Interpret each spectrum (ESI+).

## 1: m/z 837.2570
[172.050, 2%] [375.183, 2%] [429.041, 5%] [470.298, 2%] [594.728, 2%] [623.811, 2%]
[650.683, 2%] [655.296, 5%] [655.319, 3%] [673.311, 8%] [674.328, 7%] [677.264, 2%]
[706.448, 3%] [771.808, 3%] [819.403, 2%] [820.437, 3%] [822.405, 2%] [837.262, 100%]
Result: Tentative composition C40H46NaO18+. Another ion of the same compound would help confirm this. Elutes at 7.2 min.

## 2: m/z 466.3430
[94.064, 21%][C6H8N+] [121.111, 11%] [164.069, 15%] [215.113, 9%] [220.163, 10%] [220.172, 13%]
[247.187, 13%] [258.153, 15%] [258.187, 10%][C17H24NO+] [302.248, 100%][C20H32NO+] [302.262, 20%][C19H32N3+] [303.255, 10%]
[340.255, 14%] [340.270, 26%] [384.289, 92%][C25H38NO2+] [385.297, 14%] [406.273, 10%][C27H36NO2+] [449.277, 10%]
Result: Tentative composition C29H44N3O2+. Confidence 0.75. Elutes at 8.1 min.

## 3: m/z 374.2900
[91.055, 8%][C7H7+] [108.090, 8%] [121.032, 5%] [146.105, 6%] [177.130, 4%] [177.141, 9%]
[205.122, 6%][C13H17O2+] [206.135, 7%] [237.169, 12%][C11H25O5+] [243.114, 7%] [255.232, 100%][C16H31O2+] [256.238, 6%]
[282.280, 22%][C18H36NO+] [317.175, 12%] [322.111, 4%] [328.242, 4%] [332.143, 4%] [374.290, 6%][precursor]
Result: Tentative composition C20H40NO5+. Confidence 0.69. Elutes at 8.2 min.
Ranked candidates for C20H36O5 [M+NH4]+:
PGF1alpha (LMFA03010137), CCCCCC(O)C=CC1C(O)CC(O)C1CCCCCCC(=O)O (0.18)
none of these (0.82)

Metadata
Source given for the study: cover crops
Preparation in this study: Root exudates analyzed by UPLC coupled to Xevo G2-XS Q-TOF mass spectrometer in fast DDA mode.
This injection: material: root exudate
Data set: CoverCrop RootExudates LCMS/MS DDA
Tags: cover crops
Repository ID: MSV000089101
